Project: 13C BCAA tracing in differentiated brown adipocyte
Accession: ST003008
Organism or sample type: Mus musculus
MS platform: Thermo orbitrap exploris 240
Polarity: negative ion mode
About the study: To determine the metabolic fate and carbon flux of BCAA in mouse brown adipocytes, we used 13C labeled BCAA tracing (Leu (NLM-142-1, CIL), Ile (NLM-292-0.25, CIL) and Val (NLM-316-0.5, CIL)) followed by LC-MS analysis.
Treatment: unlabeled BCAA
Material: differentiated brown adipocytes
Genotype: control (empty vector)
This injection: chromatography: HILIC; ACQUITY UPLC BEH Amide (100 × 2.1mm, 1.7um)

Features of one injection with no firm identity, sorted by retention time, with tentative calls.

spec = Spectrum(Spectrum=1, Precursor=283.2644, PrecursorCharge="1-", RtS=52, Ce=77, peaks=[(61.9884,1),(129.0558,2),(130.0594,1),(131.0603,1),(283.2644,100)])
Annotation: Ion formula probably C18H35O2-.

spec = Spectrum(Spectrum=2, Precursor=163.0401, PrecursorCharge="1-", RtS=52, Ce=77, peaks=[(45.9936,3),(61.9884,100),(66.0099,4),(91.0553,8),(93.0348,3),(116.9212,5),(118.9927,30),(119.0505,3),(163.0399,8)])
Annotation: Composition C9H7O3-; not identified further. Some main peaks are unassigned, so the spectrum may be mixed.

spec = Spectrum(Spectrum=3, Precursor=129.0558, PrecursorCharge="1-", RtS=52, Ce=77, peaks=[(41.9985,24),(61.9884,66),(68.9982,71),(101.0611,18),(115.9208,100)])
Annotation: Composition C6H9O3-; not identified further. Some main peaks are unassigned, so the spectrum may be mixed.

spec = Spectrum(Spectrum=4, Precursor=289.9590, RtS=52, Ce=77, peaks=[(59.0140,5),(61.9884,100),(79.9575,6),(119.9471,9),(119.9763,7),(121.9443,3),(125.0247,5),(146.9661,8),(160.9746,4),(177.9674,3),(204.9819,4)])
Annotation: Low-mass fragments fit 59.0140 C2H3O2-.

spec = Spectrum(Spectrum=5, Precursor=255.2331, PrecursorCharge="1-", RtS=53, Ce=77, peaks=[(57.0346,1,"C3H5O-"),(80.9651,1),(87.0088,1),(123.0816,1,"C8H11O-"),(255.2331,100,"C16H31O2- precursor")])
Annotation: Likely formula C16H32O2 ([M-H]-, ion C16H31O2-).
Possible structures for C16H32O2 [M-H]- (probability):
- Palmitic acid, CCCCCCCCCCCCCCCC(=O)O 0.10
- other 0.90

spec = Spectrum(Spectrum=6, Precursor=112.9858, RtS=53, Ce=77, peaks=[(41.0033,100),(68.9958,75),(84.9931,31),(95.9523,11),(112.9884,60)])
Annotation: Mass differences fit CO2 to 68.9958. Low-mass fragments fit 41.0033 C2HO-.

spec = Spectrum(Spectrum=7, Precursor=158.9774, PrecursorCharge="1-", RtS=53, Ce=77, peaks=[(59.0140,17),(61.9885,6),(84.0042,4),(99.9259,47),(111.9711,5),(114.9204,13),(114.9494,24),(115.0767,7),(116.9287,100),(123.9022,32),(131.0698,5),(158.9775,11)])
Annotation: Reads as inorganic or metal-containing ion.

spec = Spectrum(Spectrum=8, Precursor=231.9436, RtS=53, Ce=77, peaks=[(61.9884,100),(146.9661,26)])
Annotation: Reads as inorganic or metal-containing ion.

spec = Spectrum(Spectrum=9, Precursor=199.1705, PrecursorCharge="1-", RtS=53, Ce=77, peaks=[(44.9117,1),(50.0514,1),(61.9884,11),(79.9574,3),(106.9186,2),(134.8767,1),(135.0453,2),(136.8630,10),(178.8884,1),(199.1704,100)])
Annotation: Composition C12H23O2-; not identified further.

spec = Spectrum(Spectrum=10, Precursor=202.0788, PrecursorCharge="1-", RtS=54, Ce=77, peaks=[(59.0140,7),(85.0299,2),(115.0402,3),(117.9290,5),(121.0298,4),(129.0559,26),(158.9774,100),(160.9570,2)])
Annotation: Unknown.

spec = Spectrum(Spectrum=11, Precursor=153.9816, RtS=54, Ce=77, peaks=[(45.9935,19),(79.9574,7),(80.9652,100,"HO3S- (loss of C2H3NO2)"),(153.9817,13,"C2H4NO5S- precursor")])
Annotation: Likely 2-nitroethanesulfonic acid, O=[N+]([O-])CCS(=O)(=O)O (C2H5NO5S, [M-H]-). Likely class: Organic sulfonic acids and derivatives.
Possible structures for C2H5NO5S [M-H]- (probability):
- 2-nitroethanesulfonic acid, O=[N+]([O-])CCS(=O)(=O)O 0.80
- other 0.20

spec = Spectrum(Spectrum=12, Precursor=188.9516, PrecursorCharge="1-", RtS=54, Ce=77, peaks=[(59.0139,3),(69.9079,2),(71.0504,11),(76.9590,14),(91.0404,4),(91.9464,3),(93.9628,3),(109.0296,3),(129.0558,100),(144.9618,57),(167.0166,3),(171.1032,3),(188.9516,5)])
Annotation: Composition C7H3Cl2O2-; not identified further. This scan alone may not settle the call. Some main peaks are unassigned, so the spectrum may be mixed.

spec = Spectrum(Spectrum=13, Precursor=179.9890, PrecursorCharge="1-", RtS=54, Ce=77, peaks=[(45.9935,4),(61.9884,3),(68.9958,25,"CF3-"),(102.0588,2),(112.0018,2),(135.9962,2),(179.9890,100,"C3F6NO- precursor")])
Annotation: Ion formula probably C3F6NO-. This scan alone may not settle the call.

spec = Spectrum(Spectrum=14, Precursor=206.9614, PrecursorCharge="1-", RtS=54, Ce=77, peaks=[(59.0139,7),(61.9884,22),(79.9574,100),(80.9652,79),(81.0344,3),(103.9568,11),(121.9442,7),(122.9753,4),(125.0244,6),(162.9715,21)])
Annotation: Reads as inorganic or metal-containing ion.

spec = Spectrum(Spectrum=15, Precursor=148.0404, RtS=54, Ce=77, peaks=[(41.9985,2,"CNO-"),(45.9934,2),(61.9883,7),(62.9854,3),(62.9926,1),(63.9926,1),(78.9859,2),(86.0249,2),(92.0506,12,"C6H6N- (loss of C2O2)"),(103.9567,12),(104.0509,2,"C7H6N- (loss of CO2)"),(120.0456,9,"C7H6NO- (loss of CO)"),(121.0295,2,"C7H5O2- (loss of HCN)"),(126.1062,1),(130.0299,7),(131.0378,4,"C8H5NO-•"),(146.0249,2),(148.0405,100,"C8H6NO2- precursor")])
Annotation: Composition C8H6NO2-; not identified further. Likely class: Indoles and derivatives.
